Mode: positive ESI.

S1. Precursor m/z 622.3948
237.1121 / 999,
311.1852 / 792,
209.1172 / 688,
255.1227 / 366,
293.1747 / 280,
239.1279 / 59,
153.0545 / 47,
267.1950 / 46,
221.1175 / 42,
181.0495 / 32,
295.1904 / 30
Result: Tentative composition C34H56NO9+. Confidence 0.67. Eluted at 656 s.
Peak assignments: 153.0545 = C8H9O3+ | 209.1172 = C12H17O3+ | 221.1175 = C13H17O3+ | 237.1121 = C13H17O4+ | 239.1279 = C13H19O4+ | 255.1227 = C13H19O5+ | 293.1747 = C17H25O4+ | 311.1852 = C17H27O5+

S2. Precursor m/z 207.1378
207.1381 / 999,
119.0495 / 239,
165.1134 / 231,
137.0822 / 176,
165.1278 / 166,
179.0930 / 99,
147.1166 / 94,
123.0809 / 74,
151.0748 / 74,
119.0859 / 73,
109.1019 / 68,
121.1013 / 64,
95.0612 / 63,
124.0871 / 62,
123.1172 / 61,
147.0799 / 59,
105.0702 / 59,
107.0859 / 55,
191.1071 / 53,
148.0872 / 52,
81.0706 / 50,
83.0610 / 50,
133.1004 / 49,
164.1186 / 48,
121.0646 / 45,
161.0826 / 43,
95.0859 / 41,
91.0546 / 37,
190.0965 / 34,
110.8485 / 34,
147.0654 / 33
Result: Likely formula C13H18O2 ([M+H]+, ion C13H19O2+). Confidence 0.77. Eluted at 662 s.
Peak assignments: 81.0706 = C6H9+ | 91.0546 = C7H7+ | 95.0859 = C7H11+ | 105.0702 = C8H9+ | 107.0859 = C8H11+ | 109.1019 = C8H13+ (loss of C5H6O2) | 119.0495 = C8H7O+ (loss of C5H12O) | 119.0859 = C9H11+ (loss of C4H8O2) | 121.0646 = C8H9O+ (loss of C5H10O) | 121.1013 = C9H13+ (loss of C4H6O2) | 123.0809 = C8H11O+ (loss of C5H8O) | 123.1172 = C9H15+ (loss of C4H4O2) | 147.0799 = C10H11O+ (loss of C3H8O) | 147.1166 = C11H15+ (loss of C2H4O2) | 151.0748 = C9H11O2+ (loss of C4H8) | 165.1278 = C11H17O+ (loss of C2H2O) | 191.1071 = C12H15O2+ (loss of CH4) | 207.1381 = C13H19O2+ precursor

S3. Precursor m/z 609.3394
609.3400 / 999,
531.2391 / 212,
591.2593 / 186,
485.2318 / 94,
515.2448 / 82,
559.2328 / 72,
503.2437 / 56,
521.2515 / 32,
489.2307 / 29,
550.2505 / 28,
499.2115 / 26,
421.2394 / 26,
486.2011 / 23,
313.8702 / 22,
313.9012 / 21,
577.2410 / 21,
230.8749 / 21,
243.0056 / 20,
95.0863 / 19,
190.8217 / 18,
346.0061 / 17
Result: Ion formula C34H50NaO8+; adduct and structure open. Another ion of the same compound would help confirm this. Eluted at 669 s.

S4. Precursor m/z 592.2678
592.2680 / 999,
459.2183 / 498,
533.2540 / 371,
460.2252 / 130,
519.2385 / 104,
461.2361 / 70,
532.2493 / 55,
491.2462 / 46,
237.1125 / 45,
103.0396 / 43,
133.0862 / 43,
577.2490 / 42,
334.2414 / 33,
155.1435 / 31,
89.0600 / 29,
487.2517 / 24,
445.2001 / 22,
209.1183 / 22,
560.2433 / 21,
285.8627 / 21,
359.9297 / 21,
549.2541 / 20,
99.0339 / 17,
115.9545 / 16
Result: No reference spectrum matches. No confident formula. Precursor loses C2H4O2 to 532.2493. Small ions: 155.1435 C10H19O+, 133.0862 C6H13O3+, 103.0396 C4H7O3+, 89.0600 C4H9O2+. Eluted at 675 s.

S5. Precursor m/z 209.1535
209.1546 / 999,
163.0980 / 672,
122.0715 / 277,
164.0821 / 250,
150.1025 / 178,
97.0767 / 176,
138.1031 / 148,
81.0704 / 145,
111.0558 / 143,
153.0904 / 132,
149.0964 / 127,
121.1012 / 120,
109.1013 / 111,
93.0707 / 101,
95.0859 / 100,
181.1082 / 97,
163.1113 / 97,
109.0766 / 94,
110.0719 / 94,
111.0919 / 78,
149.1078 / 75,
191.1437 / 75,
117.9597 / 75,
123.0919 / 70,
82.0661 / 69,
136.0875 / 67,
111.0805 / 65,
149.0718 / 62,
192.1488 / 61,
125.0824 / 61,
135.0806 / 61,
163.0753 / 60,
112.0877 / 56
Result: Ion formula C13H21O2+; adduct and structure open. A better scan would help confirm this. Eluted at 680 s.

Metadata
Source given for the study: environmental samples
MS platform: Q Exactive
Preparation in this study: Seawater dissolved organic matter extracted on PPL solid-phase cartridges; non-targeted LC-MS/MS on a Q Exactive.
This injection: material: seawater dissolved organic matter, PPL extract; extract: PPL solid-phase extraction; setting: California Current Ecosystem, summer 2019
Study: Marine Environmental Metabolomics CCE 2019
